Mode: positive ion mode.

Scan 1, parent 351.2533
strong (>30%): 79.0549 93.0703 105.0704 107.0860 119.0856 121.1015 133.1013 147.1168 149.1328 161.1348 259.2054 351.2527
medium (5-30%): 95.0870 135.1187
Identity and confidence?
Assigned ions: 259.2054 C18H27O+, 133.1013 C10H13+, 93.0703 C7H9+. Likely formula C21H34O4 ([M+H]+, ion C21H35O4+). Elutes at 256 s.

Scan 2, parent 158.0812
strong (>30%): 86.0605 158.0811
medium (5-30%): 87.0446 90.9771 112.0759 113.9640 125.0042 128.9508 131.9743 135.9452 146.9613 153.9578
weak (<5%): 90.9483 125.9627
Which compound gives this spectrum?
Likely inorganic or metal-containing ion. This scan alone may not settle the call. Elutes at 288 s.

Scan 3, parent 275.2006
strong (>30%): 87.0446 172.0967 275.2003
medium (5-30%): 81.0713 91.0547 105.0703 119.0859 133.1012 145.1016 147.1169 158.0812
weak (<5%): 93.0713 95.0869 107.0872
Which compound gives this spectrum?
Ion formula C18H27O2+; adduct and structure open. Another ion of the same compound would help confirm this. Elutes at 270 s.

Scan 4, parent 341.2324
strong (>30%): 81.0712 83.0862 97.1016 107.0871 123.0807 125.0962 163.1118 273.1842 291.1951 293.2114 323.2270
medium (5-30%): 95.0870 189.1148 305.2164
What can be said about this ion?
Likely formula C19H32O5 ([M+H]+, ion C19H33O5+). Elutes at 286 s.

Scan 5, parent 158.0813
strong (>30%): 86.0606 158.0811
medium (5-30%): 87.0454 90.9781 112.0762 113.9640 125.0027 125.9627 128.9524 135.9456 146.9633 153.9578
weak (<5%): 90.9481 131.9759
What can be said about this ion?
Ion formula C7H12NO3+; adduct and structure open. Another ion of the same compound would help confirm this. Elutes at 282 s.

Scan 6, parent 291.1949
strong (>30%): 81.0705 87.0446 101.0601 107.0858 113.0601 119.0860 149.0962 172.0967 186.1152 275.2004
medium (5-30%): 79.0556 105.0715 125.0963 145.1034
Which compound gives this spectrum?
Fragments with one fitting formula: 113.0601 C6H9O2+, 107.0858 C8H11+, 87.0446 C4H7O2+. Elutes at 272 s.

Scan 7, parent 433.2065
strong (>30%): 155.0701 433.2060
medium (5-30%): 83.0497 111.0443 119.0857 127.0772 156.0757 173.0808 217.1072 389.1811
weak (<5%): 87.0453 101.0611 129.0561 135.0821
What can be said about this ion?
Main product ions: 217.1072 C10H17O5+, 173.0808 C8H13O4+, 155.0701 C8H11O3+. [M+H]+ of C20H32O10; best candidate, uncertain: 1,4,7,14,17,20-hexaoxacyclohexacosane-8,13,21,26-tetrone, O=C1CCCCC(=O)OCCOCCOC(=O)CCCCC(=O)OCCOCCO1. Likely class: Carboxylic acids and derivatives. Elutes at 285 s.
Chance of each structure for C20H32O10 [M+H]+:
  1,4,7,14,17,20-hexaoxacyclohexacosane-8,13,21,26-tetrone, O=C1CCCCC(=O)OCCOCCOC(=O)CCCCC(=O)OCCOCCO1: 0.66
  other: 0.34

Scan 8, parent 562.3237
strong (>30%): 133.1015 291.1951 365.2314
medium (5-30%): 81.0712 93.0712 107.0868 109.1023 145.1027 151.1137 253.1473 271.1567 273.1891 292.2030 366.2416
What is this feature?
Best ion formula, uncertain: C27H48NO11+. Elutes at 256 s.

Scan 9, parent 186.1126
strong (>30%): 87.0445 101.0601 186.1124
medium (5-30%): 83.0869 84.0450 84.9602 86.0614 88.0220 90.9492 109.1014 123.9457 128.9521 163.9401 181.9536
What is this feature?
Best ion formula, uncertain: C9H16NO3+. Elutes at 281 s.

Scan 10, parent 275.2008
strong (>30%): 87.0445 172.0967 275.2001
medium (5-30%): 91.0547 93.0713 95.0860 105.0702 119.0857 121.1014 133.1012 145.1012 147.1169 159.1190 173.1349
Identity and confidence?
Ion formula C18H27O2+; adduct and structure open. Elutes at 277 s.

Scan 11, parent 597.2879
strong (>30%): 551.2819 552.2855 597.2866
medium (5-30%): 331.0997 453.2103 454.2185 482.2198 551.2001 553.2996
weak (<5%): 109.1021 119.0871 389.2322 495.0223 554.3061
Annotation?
Mass differences fit CO2 to 553.2996, CH2O2 to 551.2819. Elutes at 271 s.

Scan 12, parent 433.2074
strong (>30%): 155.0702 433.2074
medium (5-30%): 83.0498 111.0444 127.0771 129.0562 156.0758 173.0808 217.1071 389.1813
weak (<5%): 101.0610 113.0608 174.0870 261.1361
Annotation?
Assigned ions: 389.1813 C18H29O9+, 217.1071 C10H17O5+, 173.0808 C8H13O4+, 155.0702 C8H11O3+, 111.0444 C6H7O2+, 83.0498 C5H7O+. [M+H]+ of C20H32O10; best candidate, uncertain: 1,4,7,14,17,20-hexaoxacyclohexacosane-8,13,21,26-tetrone, O=C1CCCCC(=O)OCCOCCOC(=O)CCCCC(=O)OCCOCCO1. Elutes at 262 s.
Chance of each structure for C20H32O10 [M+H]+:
  1,4,7,14,17,20-hexaoxacyclohexacosane-8,13,21,26-tetrone, O=C1CCCCC(=O)OCCOCCOC(=O)CCCCC(=O)OCCOCCO1: 0.67
  other: 0.33

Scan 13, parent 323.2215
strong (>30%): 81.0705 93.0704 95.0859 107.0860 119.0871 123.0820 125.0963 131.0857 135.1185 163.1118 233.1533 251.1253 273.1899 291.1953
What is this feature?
Tentatively the lipid FA 18:4;O2 methyl ester (C19H30O4, [M+H]+). Elutes at 286 s.

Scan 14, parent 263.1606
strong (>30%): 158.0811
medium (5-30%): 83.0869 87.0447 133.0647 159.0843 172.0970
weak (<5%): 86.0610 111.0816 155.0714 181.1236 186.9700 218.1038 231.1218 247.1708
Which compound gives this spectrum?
Best ion formula, uncertain: C11H23N2O5+. This scan alone may not settle the call. Elutes at 276 s.

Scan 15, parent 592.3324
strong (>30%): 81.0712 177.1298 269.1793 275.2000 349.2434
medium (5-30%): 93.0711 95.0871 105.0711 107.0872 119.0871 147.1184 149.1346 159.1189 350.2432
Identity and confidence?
No confident match or formula. Elutes at 271 s.

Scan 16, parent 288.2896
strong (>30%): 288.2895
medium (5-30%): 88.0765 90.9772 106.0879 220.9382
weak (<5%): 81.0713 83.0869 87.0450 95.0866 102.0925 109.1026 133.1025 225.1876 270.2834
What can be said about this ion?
Ion formula C17H38NO2+; adduct and structure open. Elutes at 284 s.

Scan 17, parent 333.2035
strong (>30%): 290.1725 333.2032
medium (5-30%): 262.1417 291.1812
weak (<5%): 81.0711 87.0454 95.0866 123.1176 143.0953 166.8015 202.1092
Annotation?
Ion formula C18H30NaO4+; adduct and structure open. Another ion of the same compound would help confirm this. Elutes at 270 s.

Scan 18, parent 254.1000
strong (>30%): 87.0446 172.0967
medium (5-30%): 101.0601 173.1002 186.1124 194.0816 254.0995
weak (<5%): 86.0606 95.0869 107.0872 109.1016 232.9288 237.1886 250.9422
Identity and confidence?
[M+Na]+ of C10H17NO5; best candidate, uncertain: 2-[acetyl(2-acetyloxyethyl)amino]ethyl acetate, CC(=O)OCCN(CCOC(C)=O)C(C)=O. Elutes at 276 s.
Chance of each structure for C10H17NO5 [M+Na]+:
  2-[acetyl(2-acetyloxyethyl)amino]ethyl acetate, CC(=O)OCCN(CCOC(C)=O)C(C)=O: 0.63
  other: 0.37

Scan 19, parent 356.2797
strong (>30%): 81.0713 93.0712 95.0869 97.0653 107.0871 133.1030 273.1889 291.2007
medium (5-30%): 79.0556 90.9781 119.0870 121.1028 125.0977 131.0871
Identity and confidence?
Ion formula C20H38NO4+; adduct and structure open. This scan alone may not settle the call. Elutes at 287 s.

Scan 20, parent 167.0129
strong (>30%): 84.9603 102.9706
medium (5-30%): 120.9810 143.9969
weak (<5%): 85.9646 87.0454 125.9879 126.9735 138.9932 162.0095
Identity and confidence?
Likely inorganic or metal-containing ion. Elutes at 275 s.

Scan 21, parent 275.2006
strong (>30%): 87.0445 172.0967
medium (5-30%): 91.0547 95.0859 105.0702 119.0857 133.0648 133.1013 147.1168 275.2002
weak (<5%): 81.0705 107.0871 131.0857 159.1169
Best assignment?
Fragment formulas: 133.1013 C10H13+, 105.0702 C8H9+, 87.0445 C4H7O2+. Ion formula C18H27O2+; adduct and structure open. May be an in-source fragment. Elutes at 282 s.

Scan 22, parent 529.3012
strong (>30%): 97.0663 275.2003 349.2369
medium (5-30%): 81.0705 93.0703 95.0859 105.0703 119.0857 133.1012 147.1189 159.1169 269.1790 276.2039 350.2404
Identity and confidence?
Best ion formula, uncertain: C27H45O10+. Elutes at 269 s.

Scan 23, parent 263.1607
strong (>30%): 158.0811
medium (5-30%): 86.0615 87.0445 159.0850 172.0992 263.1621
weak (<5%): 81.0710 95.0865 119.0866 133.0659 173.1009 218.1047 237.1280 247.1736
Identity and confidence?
Best ion formula, uncertain: C11H23N2O5+. This scan alone may not settle the call. Elutes at 283 s.

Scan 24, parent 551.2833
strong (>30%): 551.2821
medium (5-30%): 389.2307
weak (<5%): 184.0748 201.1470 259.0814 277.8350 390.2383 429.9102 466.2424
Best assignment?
Main product ions: 389.2307 C21H34NaO5+, 259.0814 C11H15O7+. Best ion formula, uncertain: C27H44NaO10+. Elutes at 270 s.
Chance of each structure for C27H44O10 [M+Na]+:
  CCC=CCC1C(=O)C=CC1CCCCCCCC(=O)OCC(O)COC1OC(CO)C(O)C(O)C1O: 0.27
  CCC=CCC1C(=O)C=CC1CCCCCCCC(=O)OC(CO)COC1OC(CO)C(O)C(O)C1O (in silico): 0.03
  other: 0.70

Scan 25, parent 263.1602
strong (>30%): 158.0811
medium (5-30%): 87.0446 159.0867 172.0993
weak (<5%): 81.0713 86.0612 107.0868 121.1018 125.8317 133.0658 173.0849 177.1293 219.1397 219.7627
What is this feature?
Best ion formula, uncertain: C11H23N2O5+. This scan alone may not settle the call. Elutes at 271 s.

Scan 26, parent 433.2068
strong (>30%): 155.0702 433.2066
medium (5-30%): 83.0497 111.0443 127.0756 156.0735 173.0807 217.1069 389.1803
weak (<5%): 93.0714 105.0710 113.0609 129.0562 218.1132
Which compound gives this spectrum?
Fragment formulas: 173.0807 C8H13O4+, 155.0702 C8H11O3+. [M+H]+ of C20H32O10; best candidate, uncertain: 1,4,7,14,17,20-hexaoxacyclohexacosane-8,13,21,26-tetrone, O=C1CCCCC(=O)OCCOCCOC(=O)CCCCC(=O)OCCOCCO1. Likely class: Carboxylic acids and derivatives. Elutes at 268 s.
Chance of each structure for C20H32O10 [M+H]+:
  1,4,7,14,17,20-hexaoxacyclohexacosane-8,13,21,26-tetrone, O=C1CCCCC(=O)OCCOCCOC(=O)CCCCC(=O)OCCOCCO1: 0.67
  other: 0.33

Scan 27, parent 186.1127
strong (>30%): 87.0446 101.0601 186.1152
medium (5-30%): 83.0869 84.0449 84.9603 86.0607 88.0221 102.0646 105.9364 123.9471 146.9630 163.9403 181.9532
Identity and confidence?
Best ion formula, uncertain: C9H16NO3+. Elutes at 275 s.

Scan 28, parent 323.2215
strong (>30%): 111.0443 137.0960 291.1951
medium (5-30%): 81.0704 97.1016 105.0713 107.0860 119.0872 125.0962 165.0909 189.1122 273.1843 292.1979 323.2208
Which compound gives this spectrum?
Main product ions: 291.1951 C18H27O3+, 273.1843 C18H25O2+, 137.0960 C9H13O+, 125.0962 C8H13O+, 111.0443 C6H7O2+, 81.0704 C6H9+. Tentatively the lipid FA 18:4;O2 methyl ester (C19H30O4, [M+H]+). Elutes at 268 s.

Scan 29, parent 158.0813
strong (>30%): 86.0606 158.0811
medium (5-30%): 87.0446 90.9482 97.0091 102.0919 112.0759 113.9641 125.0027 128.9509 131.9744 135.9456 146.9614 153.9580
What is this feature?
Ion formula C7H12NO3+; adduct and structure open. Another ion of the same compound would help confirm this. Elutes at 259 s.

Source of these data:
Source: Zea mays
Instrument: Q-Exactive
Method: Q-Exactive LC-MS/MS
Health: healthy
Dataset: 3D-Maize I
